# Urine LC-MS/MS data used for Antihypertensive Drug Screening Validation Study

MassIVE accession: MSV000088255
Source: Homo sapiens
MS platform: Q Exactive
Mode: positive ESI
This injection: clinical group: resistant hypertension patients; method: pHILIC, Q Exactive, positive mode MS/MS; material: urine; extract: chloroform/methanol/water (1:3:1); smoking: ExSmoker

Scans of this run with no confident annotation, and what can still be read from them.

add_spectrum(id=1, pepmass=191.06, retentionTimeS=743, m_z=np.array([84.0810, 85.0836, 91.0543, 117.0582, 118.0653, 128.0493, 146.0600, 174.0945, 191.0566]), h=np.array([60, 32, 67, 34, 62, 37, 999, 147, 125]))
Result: Fragments with one fitting formula: 84.0810 C5H10N+.

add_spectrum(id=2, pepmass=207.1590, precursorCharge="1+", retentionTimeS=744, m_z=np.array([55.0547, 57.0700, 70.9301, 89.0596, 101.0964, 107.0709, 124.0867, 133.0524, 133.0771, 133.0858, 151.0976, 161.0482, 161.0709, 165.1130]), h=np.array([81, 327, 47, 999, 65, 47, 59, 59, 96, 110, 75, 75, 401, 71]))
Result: Fragments with one fitting formula: 151.0976 C7H11N4+, 133.0858 C6H13O3+, 124.0867 C6H10N3+, 101.0964 C6H13O+, 89.0596 C4H9O2+, 57.0700 C4H9+. Possible markers: 89.0596 (polyethylene glycol unit).

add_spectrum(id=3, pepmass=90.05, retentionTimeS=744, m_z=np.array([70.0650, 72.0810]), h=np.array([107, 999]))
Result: No annotation.

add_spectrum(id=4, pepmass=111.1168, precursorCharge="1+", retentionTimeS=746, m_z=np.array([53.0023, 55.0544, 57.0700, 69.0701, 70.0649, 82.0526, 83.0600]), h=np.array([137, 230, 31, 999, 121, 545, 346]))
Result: Fragments with one fitting formula: 69.0701 C5H9+, 55.0544 C4H7+.

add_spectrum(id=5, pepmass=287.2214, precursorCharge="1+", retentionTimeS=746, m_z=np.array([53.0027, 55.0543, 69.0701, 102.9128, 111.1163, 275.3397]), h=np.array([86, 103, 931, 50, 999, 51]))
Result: Fragments with one fitting formula: 69.0701 C5H9+, 55.0543 C4H7+.

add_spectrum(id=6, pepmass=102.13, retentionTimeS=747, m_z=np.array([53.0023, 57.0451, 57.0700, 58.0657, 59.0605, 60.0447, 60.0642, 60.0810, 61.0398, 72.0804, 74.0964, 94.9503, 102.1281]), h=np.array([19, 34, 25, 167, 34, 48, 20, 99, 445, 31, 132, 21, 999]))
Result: No annotation.

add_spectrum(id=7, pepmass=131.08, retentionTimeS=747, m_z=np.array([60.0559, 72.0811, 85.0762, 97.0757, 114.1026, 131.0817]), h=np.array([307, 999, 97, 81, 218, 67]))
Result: Fragments with one fitting formula: 97.0757 C5H9N2+, 85.0762 C4H9N2+, 72.0811 C4H10N+.

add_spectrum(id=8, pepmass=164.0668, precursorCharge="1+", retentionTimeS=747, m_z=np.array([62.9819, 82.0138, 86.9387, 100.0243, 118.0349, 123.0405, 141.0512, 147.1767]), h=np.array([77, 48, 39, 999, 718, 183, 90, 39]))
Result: Reads as magnesium adduct ion (MgC6H10N3O+). (p = 0.56)
